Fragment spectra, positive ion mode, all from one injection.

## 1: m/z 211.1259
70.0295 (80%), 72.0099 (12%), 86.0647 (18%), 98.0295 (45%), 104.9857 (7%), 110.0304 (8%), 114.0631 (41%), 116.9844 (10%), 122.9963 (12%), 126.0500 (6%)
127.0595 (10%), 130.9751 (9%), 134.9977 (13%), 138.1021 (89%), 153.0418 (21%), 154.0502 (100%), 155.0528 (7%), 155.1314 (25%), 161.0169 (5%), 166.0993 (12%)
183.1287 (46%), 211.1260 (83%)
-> No confident formula. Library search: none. RT = 5 s

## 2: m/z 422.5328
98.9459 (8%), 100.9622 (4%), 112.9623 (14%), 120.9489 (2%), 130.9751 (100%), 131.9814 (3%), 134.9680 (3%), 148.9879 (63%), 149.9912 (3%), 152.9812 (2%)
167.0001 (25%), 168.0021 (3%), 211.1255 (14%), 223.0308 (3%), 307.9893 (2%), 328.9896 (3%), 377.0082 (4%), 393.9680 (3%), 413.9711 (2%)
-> Likely inorganic or metal-containing ion. Confidence 0.80. RT = 5 s

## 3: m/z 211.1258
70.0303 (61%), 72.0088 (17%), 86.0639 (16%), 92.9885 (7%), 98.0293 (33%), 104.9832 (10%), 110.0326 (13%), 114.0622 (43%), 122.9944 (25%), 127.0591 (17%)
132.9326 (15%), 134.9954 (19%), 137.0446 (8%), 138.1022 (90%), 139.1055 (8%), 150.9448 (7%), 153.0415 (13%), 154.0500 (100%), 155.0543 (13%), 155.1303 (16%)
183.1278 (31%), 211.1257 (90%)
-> No confident formula. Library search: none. RT = 6 s

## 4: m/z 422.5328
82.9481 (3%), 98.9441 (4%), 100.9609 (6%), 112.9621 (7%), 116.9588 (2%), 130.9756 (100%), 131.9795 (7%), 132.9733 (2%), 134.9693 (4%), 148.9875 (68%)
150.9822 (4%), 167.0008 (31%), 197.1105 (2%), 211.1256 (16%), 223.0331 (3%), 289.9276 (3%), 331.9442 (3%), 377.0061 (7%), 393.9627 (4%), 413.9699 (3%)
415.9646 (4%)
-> Likely inorganic or metal-containing ion. Confidence 0.80. RT = 7 s

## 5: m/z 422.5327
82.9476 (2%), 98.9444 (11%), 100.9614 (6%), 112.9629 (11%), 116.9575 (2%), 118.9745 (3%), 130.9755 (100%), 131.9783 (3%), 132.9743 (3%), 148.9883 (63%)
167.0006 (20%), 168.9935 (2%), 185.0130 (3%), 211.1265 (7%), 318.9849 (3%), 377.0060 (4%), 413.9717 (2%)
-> Likely inorganic or metal-containing ion. Confidence 0.80. RT = 8 s

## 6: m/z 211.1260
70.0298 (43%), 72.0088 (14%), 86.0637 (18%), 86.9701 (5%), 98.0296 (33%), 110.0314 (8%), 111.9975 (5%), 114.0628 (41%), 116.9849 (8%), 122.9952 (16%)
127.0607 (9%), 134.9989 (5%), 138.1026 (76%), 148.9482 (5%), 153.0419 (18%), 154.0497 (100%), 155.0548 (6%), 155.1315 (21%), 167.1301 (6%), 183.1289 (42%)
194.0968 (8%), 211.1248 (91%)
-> No confident formula. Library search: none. RT = 8 s

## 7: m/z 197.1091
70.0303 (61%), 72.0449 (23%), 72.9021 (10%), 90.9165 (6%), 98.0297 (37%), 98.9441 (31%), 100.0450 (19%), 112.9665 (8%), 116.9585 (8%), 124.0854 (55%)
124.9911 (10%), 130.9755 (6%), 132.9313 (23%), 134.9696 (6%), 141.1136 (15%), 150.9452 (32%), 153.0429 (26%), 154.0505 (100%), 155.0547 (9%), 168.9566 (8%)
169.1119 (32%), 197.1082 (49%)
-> No confident formula. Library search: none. RT = 11 s

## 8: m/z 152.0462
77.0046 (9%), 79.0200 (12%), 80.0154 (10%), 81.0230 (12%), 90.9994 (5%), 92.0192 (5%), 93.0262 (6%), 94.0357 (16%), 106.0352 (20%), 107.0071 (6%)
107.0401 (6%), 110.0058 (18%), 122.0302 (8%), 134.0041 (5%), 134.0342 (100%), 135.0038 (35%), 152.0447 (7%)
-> Tentative composition C6H6N3O2+. This scan alone may not settle the call. Much of the strong signal is not assigned to this ion. RT = 16 s

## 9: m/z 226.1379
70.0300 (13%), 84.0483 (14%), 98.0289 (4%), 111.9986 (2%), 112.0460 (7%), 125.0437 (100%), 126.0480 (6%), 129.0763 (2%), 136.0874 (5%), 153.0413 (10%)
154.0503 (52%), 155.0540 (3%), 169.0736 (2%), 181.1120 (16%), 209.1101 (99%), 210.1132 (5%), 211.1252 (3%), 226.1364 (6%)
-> Neutral losses: NH3 to 209.1101. By mass alone: 136.0874 C7H10N3+. No confident formula. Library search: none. RT = 21 s

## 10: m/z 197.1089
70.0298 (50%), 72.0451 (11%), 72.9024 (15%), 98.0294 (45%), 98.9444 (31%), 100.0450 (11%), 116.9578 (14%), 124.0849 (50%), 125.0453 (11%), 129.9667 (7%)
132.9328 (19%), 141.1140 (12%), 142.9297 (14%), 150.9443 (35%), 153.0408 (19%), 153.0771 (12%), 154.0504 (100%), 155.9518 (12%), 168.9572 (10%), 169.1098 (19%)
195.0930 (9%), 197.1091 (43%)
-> No confident formula. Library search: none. RT = 26 s

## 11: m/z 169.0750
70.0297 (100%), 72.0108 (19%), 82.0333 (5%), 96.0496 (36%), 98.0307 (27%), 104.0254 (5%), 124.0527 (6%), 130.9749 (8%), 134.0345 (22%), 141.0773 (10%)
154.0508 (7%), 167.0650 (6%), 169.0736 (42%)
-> No confident formula. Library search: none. RT = 35 s

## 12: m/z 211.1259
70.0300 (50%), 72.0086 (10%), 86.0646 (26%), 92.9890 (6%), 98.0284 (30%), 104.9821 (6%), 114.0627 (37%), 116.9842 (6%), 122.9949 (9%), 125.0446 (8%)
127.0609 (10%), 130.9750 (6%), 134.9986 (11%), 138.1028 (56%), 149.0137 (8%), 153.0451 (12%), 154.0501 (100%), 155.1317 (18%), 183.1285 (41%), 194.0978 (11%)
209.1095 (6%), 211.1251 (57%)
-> Neutral losses: NH3 to 194.0978. No confident formula. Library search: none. RT = 37 s

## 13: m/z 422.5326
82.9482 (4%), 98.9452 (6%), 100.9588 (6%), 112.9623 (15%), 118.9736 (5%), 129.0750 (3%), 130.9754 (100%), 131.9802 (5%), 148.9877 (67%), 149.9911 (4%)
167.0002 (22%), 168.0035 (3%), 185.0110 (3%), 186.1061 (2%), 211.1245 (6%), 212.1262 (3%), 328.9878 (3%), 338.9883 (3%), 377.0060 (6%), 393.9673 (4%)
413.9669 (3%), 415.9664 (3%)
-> Likely inorganic or metal-containing ion. Confidence 0.80. RT = 37 s

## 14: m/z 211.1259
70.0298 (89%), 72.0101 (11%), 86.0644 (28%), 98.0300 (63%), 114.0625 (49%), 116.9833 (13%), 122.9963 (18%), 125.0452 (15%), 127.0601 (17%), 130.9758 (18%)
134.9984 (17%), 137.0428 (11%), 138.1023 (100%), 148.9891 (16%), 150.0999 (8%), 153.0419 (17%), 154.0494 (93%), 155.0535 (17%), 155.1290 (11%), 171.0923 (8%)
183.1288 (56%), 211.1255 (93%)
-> No confident formula. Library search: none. RT = 38 s

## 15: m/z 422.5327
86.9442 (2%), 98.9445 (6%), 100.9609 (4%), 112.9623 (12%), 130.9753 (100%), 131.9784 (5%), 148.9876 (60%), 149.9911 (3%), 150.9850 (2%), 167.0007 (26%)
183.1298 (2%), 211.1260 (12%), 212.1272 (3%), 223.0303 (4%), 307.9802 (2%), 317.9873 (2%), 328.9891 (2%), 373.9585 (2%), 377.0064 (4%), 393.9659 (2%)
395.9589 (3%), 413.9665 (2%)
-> Likely inorganic or metal-containing ion. Confidence 0.80. RT = 39 s

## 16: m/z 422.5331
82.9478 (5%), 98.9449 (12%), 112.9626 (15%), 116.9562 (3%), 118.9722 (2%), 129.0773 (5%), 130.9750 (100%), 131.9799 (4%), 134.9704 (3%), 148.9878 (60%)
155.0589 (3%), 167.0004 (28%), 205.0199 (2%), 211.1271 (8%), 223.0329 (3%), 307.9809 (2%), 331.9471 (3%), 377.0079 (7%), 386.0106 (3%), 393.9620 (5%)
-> Likely inorganic or metal-containing ion. Confidence 0.80. RT = 41 s

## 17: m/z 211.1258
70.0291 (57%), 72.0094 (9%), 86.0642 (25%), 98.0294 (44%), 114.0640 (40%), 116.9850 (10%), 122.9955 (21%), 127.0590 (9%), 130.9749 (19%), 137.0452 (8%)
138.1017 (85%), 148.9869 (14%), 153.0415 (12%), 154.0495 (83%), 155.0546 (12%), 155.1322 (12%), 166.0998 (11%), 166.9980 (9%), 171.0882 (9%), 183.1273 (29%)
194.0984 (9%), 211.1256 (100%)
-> Neutral losses: NH3 to 194.0984. No confident formula. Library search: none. RT = 42 s

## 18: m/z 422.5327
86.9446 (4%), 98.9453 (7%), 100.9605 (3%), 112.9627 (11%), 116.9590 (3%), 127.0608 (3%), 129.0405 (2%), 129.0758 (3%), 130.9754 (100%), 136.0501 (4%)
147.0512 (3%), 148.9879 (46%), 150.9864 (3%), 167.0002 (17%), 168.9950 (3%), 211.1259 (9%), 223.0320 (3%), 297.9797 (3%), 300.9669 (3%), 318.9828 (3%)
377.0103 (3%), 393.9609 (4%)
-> Likely inorganic or metal-containing ion. Confidence 0.80. RT = 44 s

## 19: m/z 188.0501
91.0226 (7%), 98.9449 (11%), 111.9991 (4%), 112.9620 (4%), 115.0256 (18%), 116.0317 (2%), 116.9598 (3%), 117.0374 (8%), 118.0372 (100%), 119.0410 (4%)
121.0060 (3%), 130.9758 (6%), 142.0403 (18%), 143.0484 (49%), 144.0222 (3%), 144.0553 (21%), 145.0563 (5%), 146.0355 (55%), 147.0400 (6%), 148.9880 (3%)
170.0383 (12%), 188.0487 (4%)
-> Neutral losses: H2O to 170.0383. No confident formula. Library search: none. RT = 46 s

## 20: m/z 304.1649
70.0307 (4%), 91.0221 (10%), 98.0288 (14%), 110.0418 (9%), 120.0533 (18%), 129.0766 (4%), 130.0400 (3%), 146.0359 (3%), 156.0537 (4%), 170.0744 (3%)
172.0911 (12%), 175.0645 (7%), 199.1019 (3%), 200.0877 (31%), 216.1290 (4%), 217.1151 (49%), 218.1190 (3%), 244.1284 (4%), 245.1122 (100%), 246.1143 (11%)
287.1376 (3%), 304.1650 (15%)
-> Probably not a sample metabolite as such: magnesium adduct ion, MgC14H29O3Cl+. Confidence 0.91. RT = 56 s

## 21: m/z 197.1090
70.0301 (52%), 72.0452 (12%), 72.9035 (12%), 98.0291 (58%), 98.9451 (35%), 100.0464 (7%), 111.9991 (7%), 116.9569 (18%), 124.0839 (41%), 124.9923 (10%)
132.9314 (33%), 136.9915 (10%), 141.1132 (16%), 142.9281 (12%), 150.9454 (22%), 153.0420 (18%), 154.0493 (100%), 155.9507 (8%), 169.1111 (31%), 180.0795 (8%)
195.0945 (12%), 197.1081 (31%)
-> No confident formula. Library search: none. RT = 58 s

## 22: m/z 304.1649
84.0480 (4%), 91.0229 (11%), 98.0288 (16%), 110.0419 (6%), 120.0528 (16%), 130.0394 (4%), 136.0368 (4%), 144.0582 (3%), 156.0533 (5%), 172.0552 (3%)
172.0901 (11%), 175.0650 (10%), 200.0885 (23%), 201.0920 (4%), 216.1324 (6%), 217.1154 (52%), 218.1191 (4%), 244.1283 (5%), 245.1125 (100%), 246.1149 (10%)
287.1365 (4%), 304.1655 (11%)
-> Probably not a sample metabolite as such: magnesium adduct ion, MgC14H29O3Cl+. Confidence 0.91. RT = 60 s

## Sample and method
Species: Micrococcus sp.
Acquired on: impact HD
Extract: SPE HLB, 100% MeOH elution
Setting: human skin isolate
Material: culture extract of skin isolate
Medium: TSB
Study: Human Skin Microbiome Isolates
